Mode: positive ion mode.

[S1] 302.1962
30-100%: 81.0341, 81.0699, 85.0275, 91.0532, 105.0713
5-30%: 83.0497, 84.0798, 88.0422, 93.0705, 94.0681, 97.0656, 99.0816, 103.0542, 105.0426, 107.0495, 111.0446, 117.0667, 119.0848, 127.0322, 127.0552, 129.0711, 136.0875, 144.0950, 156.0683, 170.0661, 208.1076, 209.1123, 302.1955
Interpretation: C15H28NO5+; most likely C15H27NO5 as [M+H]+. No structure assigned. A better scan would help confirm this. RT 2.4 min.

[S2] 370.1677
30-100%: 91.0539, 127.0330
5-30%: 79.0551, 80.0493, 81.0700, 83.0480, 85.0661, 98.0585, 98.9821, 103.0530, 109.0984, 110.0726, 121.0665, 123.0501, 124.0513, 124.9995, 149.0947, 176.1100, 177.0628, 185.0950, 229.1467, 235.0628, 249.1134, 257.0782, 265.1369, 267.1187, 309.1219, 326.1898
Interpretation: Mass differences fit C2H8NO4P to 229.1467. Fragments with one fitting formula: 91.0539 C7H7+, 81.0700 C6H9+, 80.0493 C5H6N+. No formula scored well. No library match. RT 2.4 min.

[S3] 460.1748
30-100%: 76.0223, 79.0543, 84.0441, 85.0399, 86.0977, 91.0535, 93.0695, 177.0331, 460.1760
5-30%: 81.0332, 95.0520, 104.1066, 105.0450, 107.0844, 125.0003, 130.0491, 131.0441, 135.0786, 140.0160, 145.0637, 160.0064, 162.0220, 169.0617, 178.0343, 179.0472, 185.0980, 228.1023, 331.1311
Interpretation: Mass differences fit C5H7NO3 to 331.1311. Fragments with one fitting formula: 93.0695 C7H9+, 85.0399 C3H5N2O+, 84.0441 C4H6NO+. Ranked ion formulas (unconfirmed): C19H30N3O8S+ (94% of fragment height). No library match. RT 2.4 min.

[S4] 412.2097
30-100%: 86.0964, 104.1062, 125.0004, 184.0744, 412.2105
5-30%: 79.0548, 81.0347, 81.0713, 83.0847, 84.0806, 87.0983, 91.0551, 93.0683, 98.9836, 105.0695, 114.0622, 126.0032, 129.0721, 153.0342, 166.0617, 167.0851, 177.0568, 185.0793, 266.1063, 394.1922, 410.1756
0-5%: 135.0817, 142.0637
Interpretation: Main product ions: 104.1062 C5H14NO+, 86.0964 C5H12N+. A weak lead: LPC 9:1;O, C17H34NO8P, [M+H]+. RT 2.4 min.

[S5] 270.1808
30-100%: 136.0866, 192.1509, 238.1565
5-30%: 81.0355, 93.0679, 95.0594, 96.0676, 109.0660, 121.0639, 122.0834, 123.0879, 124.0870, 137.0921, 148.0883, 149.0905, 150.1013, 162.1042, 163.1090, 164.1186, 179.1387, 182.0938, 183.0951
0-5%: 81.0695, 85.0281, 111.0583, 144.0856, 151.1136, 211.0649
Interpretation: Fragments: 238.1565 C12H20N3O2+, 150.1013 C8H12N3+, 136.0866 C7H10N3+, 124.0870 C6H10N3+, 121.0639 C8H9O+, 95.0594 C5H7N2+. C13H24N3O3+; most likely C13H23N3O3 as [M+H]+. No structure assigned. RT 2.4 min.

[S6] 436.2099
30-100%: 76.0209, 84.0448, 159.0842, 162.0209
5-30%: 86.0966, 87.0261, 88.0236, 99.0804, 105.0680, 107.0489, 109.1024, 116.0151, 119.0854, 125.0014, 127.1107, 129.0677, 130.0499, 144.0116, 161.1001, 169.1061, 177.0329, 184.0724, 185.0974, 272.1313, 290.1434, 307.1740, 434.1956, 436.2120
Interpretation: Fragments: 159.0842 C8H15OS+, 84.0448 C4H6NO+, 76.0209 C2H6NS+. C18H34N3O7S+; most likely C18H33N3O7S as [M+H]+. No structure assigned. RT 2.4 min.
Ranked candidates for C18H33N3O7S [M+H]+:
  NC(CCC(=O)NC(CSCCCCCCCCO)C(=O)NCC(=O)O)C(=O)O (in silico): 0.06
  CCCCCC(CCO)SCC(NC(=O)CCC(N)C(=O)O)C(=O)NCC(=O)O (in silico): 0.05
  Glutamyl-S-(C8H17O)-cysteinylglycine, CCCCCCCC(O)SCC(NC(=O)CCC(N)C(=O)O)C(=O)NCC(=O)O: 0.03
  none of these: 0.86

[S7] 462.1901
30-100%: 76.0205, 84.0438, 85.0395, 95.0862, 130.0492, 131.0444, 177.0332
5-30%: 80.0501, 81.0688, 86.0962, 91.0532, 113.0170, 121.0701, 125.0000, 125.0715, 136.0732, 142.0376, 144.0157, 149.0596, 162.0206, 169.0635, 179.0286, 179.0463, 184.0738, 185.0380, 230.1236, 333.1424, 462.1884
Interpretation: Main product ions: 131.0444 C4H7N2O3+, 130.0492 C5H8NO3+, 95.0862 C7H11+, 85.0395 C3H5N2O+, 84.0438 C4H6NO+, 76.0205 C2H6NS+. C19H32N3O8S+; most likely C19H31N3O8S as [M+H]+. No structure assigned. Class: Carboxylic acids and derivatives. RT 2.5 min.

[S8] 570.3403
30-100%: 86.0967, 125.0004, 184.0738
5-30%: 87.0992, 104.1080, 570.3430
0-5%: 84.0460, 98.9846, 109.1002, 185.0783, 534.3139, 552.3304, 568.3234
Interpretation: Fragments with one fitting formula: 104.1080 C5H14NO+, 86.0967 C5H12N+. Ranked ion formulas (unconfirmed): C31H49NNaO7+ (84% of fragment height). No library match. RT 2.5 min.

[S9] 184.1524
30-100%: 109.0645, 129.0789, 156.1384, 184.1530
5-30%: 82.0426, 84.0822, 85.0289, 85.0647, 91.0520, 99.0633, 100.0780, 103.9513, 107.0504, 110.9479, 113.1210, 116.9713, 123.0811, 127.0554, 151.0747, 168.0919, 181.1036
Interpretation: No formula scored well. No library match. RT 2.6 min.

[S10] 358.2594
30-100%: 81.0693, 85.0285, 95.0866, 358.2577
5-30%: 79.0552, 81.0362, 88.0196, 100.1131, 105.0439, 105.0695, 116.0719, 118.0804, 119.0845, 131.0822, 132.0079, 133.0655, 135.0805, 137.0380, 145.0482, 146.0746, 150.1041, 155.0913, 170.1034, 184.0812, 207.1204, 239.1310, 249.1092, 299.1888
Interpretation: Peaks explained: 133.0655 C9H9O+, 105.0695 C8H9+, 95.0866 C7H11+, 85.0285 C4H5O2+, 81.0693 C6H9+, 79.0552 C6H7+. Best ion formula, uncertain: C19H36NO5+. RT 2.7 min.

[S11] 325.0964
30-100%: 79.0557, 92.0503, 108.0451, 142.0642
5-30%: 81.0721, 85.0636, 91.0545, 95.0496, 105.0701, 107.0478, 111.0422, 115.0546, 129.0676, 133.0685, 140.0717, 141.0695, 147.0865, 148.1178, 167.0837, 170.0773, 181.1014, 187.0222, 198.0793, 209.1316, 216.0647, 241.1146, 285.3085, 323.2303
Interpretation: C13H17N4O4S+; most likely C13H16N4O4S as [M+H]+. No structure assigned. Class: Benzene and substituted derivatives. A better scan would help confirm this. RT 2.7 min.
Ranked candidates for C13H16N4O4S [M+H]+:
  CCOc1cc(NS(=O)(=O)c2ccc(N)cc2)nc(OC)n1 (in silico): 0.14
  CCOc1nc(NS(=O)(=O)c2ccc(N)cc2)cc(OC)n1 (in silico): 0.04
  none of these: 0.82

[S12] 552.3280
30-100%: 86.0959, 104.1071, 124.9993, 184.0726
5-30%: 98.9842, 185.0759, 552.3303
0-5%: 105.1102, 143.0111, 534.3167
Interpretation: Fragments: 184.0726 C5H15NO4P+, 124.9993 C2H6O4P+, 86.0959 C5H12N+. A weak lead: PC 18:1;O, C26H50NO9P, [M+H]+. RT 2.7 min.

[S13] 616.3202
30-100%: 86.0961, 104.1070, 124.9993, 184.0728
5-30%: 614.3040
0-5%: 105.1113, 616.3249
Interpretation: Fragment formulas: 184.0728 C5H15NO4P+, 124.9993 C2H6O4P+, 104.1070 C5H14NO+, 86.0961 C5H12N+. A weak lead: LPC 22:6;O3, C30H50NO10P, [M+H]+. RT 2.7 min.

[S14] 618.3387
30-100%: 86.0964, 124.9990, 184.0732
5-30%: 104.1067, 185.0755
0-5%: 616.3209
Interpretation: C30H53NO10P+; most likely C30H52NO10P as [M+H]+. No structure assigned. Class: Glycerophospholipids. RT 2.7 min.

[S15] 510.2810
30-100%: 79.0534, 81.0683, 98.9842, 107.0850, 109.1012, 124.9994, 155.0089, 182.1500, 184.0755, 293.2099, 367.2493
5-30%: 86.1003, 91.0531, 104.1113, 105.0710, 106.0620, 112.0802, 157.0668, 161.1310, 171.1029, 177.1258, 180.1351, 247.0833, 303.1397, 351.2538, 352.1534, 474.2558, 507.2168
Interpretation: Fragments with one fitting formula: 109.1012 C8H13+, 107.0850 C8H11+, 105.0710 C8H9+. No formula scored well. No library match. RT 2.8 min.

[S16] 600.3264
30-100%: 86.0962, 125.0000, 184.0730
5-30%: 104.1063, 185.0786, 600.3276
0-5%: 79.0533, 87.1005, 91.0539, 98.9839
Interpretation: Assigned ions: 184.0730 C5H15NO4P+, 86.0962 C5H12N+. C30H51NO9P+; most likely C30H50NO9P as [M+H]+. No structure assigned. Class: Glycerophospholipids. RT 2.8 min.

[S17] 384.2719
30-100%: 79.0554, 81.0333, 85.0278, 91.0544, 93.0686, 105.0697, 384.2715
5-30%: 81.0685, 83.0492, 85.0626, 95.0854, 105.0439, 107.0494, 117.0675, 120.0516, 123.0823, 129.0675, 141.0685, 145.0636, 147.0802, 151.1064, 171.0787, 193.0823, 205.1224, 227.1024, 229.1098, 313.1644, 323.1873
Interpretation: Best ion formula, uncertain: C21H38NO5+. A better scan would help confirm this. RT 2.8 min.

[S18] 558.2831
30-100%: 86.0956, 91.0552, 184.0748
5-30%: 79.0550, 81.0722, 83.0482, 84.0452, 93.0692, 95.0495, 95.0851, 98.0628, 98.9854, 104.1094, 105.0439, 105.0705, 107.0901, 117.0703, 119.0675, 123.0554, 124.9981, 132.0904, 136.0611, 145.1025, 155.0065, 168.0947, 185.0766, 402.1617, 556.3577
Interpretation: Fragments with one fitting formula: 117.0703 C9H9+, 91.0552 C7H7+, 86.0956 C5H12N+. No formula scored well. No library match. RT 2.8 min.

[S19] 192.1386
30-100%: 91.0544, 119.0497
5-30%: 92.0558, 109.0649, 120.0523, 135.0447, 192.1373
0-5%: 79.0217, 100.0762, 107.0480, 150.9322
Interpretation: Ion formula C12H18NO+; adduct and structure open. Class: Benzene and substituted derivatives. A better scan would help confirm this. RT 2.8 min.

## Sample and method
Organism: Mus musculus
MS platform: maXis
Study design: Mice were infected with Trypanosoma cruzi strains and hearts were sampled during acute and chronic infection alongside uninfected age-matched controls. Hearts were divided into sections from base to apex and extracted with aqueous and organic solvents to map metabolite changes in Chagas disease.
Material: heart tissue
Health: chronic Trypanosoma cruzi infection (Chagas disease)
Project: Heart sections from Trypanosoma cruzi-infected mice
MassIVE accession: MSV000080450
